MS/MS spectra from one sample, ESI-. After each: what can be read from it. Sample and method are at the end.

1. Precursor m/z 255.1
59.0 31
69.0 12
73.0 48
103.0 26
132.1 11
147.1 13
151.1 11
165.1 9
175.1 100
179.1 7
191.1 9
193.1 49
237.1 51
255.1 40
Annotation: Composition C13H19O5-; not identified further.

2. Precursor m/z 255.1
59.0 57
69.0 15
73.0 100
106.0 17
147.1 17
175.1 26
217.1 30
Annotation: Composition C13H19O5-; not identified further.

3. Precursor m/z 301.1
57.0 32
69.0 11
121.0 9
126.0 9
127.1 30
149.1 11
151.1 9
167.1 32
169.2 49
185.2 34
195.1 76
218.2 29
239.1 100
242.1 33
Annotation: Tentatively 3-hydroxy-4-octyl-5-oxooxolane-2,3-dicarboxylic acid, CCCCCCCCC1C(=O)OC(C(=O)O)C1(O)C(=O)O (C14H22O7, [M-H]-).

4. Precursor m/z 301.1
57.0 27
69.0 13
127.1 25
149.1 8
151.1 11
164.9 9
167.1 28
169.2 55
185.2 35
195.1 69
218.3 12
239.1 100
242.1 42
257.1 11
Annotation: Composition C14H21O7-; not identified further.

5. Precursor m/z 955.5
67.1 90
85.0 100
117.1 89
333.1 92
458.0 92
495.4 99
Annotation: Tentative composition C47H71O20-. A better scan would help confirm this.

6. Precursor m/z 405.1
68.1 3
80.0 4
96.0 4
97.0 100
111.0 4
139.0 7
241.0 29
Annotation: Likely formula C16H22O10S ([M-H]-, ion C16H21O10S-).

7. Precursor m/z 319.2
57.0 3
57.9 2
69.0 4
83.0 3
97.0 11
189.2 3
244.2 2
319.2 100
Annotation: Composition C20H31O3-; not identified further.

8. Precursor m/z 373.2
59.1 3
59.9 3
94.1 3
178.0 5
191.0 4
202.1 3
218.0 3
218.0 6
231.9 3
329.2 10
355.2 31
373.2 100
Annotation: Composition C21H25O6-; not identified further.

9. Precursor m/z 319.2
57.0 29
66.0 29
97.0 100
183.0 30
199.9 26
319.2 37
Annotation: Tentative composition C20H31O3-.

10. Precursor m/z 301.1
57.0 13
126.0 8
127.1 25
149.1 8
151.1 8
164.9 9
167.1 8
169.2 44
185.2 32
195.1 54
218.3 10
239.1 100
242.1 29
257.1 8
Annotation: Tentatively 3-hydroxy-4-octyl-5-oxooxolane-2,3-dicarboxylic acid, CCCCCCCCC1C(=O)OC(C(=O)O)C1(O)C(=O)O (C14H22O7, [M-H]-).

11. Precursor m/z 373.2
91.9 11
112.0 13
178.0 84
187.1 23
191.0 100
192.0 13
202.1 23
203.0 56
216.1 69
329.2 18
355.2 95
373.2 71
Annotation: Composition C21H25O6-; not identified further.

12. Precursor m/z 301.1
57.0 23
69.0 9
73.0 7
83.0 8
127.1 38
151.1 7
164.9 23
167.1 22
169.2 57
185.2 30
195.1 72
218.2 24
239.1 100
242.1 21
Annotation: Composition C14H21O7-; not identified further.

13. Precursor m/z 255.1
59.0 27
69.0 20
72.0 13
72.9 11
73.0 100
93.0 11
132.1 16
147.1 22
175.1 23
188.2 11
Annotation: Composition C13H19O5-; not identified further.

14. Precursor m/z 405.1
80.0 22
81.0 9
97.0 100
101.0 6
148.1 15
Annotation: Likely formula C16H22O10S ([M-H]-, ion C16H21O10S-).

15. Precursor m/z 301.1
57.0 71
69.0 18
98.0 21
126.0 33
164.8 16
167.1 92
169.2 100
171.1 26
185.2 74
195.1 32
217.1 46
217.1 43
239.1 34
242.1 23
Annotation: Composition C14H21O7-; not identified further.

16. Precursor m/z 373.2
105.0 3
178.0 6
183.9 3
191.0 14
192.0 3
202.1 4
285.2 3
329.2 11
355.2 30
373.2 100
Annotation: [M-H]- of C21H26O6, probably CC(=CCc1c(O)c(C)c2c(c1O)C(=O)OC2)CCC=C(C)CCC(=O)O.
Candidates for C21H26O6 [M-H]-, with the chance of each: CC(=CCc1c(O)c(C)c2c(c1O)C(=O)OC2)CCC=C(C)CCC(=O)O: 0.73; COc1c(C)c2c(c(O)c1CC=C(C)C1CCCCC1C(=O)O)C(=O)OC2: 0.03; none of these: 0.24

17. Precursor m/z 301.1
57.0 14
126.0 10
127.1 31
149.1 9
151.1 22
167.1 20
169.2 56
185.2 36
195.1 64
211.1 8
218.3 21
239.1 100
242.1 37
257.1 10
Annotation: Tentatively 3-hydroxy-4-octyl-5-oxooxolane-2,3-dicarboxylic acid, CCCCCCCCC1C(=O)OC(C(=O)O)C1(O)C(=O)O (C14H22O7, [M-H]-).

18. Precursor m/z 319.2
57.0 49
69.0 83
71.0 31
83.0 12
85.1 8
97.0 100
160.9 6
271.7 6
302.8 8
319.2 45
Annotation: Composition C20H31O3-; not identified further.

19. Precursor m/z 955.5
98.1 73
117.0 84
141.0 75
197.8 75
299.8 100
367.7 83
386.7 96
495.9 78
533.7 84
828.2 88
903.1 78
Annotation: Tentative composition C47H71O20-. A better scan would help confirm this.

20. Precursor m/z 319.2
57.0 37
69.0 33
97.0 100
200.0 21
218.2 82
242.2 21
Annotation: Tentative composition C20H31O3-.

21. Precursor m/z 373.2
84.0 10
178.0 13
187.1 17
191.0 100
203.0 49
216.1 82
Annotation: Likely formula C21H26O6 ([M-H]-, ion C21H25O6-).

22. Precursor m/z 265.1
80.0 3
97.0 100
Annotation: Composition C12H25O4S-; not identified further. A better scan would help confirm this.

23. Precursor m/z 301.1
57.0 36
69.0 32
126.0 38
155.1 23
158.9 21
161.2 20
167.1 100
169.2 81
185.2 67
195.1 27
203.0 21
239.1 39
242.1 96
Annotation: Tentatively 3-hydroxy-4-octyl-5-oxooxolane-2,3-dicarboxylic acid, CCCCCCCCC1C(=O)OC(C(=O)O)C1(O)C(=O)O (C14H22O7, [M-H]-).

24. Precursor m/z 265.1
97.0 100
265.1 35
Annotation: Tentative composition C12H25O4S-.

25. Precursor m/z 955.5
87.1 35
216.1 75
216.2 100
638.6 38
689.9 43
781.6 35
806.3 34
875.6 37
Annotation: Tentative composition C47H71O20-. A better scan would help confirm this.

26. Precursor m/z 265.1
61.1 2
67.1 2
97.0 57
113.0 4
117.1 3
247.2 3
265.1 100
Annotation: Tentative composition C12H25O4S-.

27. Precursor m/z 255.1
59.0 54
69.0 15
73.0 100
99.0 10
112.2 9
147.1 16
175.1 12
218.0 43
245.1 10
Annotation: Composition C13H19O5-; not identified further.

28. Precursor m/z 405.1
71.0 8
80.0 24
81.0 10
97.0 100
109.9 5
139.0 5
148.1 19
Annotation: Likely formula C16H22O10S ([M-H]-, ion C16H21O10S-).

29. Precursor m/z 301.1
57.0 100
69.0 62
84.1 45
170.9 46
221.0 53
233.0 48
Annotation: Composition C14H21O7-; not identified further. A better scan would help confirm this.
